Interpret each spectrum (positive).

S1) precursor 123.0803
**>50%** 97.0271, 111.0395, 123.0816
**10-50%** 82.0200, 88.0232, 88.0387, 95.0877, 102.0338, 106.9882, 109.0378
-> Unassigned. Observed at 2.5 min.

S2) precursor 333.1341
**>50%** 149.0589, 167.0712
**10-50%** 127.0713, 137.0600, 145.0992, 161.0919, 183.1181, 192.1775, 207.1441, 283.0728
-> Tentative composition C18H21O6+. Some main peaks are unassigned, so the spectrum may be mixed. Observed at 3.6 min.

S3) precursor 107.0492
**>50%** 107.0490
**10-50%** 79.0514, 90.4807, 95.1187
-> Tentative composition C7H7O+. Possibly formed in the source. Observed at 4.5 min.

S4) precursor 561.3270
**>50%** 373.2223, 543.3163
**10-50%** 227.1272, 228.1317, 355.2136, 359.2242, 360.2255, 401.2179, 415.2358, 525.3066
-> Losses from the precursor: H2O to 543.3163, 2 H2O to 525.3066. Tentative formulas, best first: C29H45N4O7+ 0.09. Observed at 5.1 min.

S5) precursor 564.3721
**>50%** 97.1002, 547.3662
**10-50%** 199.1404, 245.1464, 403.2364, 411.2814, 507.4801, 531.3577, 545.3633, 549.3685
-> Low-mass fragments fit 97.1002 C7H13+. Observed at 5.2 min.

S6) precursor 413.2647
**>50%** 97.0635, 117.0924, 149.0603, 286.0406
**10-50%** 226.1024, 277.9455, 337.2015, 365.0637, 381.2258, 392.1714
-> Tentative composition C24H38NaO4+. This ion alone may not settle the call. Some main peaks are unassigned, so the spectrum may be mixed. Observed at 5.6 min.

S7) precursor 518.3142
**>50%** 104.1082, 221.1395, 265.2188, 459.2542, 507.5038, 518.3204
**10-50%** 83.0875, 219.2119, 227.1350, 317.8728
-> Low-mass fragments fit 104.1082 C5H14NO+. Possible markers: 104.1082 (choline). Observed at 6.1 min.

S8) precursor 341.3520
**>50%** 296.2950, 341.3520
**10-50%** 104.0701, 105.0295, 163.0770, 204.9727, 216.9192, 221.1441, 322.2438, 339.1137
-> Losses from the precursor: C2H7N to 296.2950. Low-mass fragments fit 104.0701 C4H10NO2+. Observed at 6.2 min.

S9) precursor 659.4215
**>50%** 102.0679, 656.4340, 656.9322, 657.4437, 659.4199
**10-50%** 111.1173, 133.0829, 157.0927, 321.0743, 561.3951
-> Low-mass fragments fit 111.1173 C8H15+. Observed at 6.5 min.

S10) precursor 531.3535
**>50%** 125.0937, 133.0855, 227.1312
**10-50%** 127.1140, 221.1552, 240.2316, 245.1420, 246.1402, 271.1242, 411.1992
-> Tentative composition C26H52NaO9+. This ion alone may not settle the call. Some main peaks are unassigned, so the spectrum may be mixed. Observed at 6.5 min.

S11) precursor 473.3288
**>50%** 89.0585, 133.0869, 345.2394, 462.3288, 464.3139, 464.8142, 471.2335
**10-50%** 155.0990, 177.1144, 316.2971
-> Low-mass fragments fit 89.0585 C4H9O2+. Possible markers: 89.0585 (polyethylene glycol unit). Observed at 7.1 min.

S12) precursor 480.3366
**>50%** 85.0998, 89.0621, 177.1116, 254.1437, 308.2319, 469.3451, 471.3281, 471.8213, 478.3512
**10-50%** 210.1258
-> Tentative composition C27H46NO6+. This spectrum alone may not be enough to confirm it. Some main peaks are unassigned, so the spectrum may be mixed. Observed at 7.4 min.

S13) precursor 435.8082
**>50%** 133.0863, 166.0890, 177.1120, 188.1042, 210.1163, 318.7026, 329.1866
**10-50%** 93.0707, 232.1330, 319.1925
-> Low-mass fragments fit 93.0707 C7H9+. Observed at 7.4 min.

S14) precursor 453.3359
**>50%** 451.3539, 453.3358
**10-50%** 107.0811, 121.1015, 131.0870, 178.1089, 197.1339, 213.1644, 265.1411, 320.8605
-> Tentative composition C30H45O3+. Some main peaks are unassigned, so the spectrum may be mixed. Observed at 8.3 min.

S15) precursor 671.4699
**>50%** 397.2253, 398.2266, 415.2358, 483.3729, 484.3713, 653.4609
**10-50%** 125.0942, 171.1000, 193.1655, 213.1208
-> Losses from the precursor: H2O to 653.4609. Observed at 8.5 min.

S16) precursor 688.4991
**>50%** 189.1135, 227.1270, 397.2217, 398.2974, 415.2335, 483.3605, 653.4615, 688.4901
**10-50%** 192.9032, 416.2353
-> Losses from the precursor: H2O + NH3 to 653.4615. Observed at 8.5 min.

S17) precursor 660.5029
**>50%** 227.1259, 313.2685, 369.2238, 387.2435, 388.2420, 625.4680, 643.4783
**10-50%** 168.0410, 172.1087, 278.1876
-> Losses from the precursor: NH3 to 643.4783, H2O + NH3 to 625.4680. Observed at 8.6 min.

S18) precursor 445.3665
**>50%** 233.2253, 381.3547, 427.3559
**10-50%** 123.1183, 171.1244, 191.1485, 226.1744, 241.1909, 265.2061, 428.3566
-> Tentative composition C29H49O3+. Some main peaks are unassigned, so the spectrum may be mixed. Observed at 8.7 min.

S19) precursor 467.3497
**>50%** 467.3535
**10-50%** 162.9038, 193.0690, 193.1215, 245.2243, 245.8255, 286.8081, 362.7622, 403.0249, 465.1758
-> Tentative composition C29H48NaO3+. This ion alone may not settle the call. Some main peaks are unassigned, so the spectrum may be mixed. Observed at 8.7 min.

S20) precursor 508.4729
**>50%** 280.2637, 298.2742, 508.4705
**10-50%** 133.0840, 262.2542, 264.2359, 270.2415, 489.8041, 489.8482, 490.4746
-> Tentative composition C32H62NO3+. Some main peaks are unassigned, so the spectrum may be mixed. Observed at 8.8 min.

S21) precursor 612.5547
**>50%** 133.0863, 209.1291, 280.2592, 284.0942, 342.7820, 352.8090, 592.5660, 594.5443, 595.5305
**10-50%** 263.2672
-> Tentative composition C37H74NO5+. Some main peaks are unassigned, so the spectrum may be mixed. Observed at 9.1 min.

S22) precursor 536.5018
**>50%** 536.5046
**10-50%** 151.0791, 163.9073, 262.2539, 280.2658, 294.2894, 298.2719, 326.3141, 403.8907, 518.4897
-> Tentative composition C34H66NO3+. A better scan would help confirm this. Observed at 9.3 min.

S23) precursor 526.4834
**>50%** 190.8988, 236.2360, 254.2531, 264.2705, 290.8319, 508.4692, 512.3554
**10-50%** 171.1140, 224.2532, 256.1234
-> Tentative composition C32H64NO4+. Some main peaks are unassigned, so the spectrum may be mixed. Observed at 9.4 min.

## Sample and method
Sample origin: Homo sapiens
Instrument: maXis
Clinical group: healthy
Method: C18 positive ESI, maXis Q-TOF
Material: skin swab, Foot
Treatment: personal products before study
Time: week 0.5
Dataset: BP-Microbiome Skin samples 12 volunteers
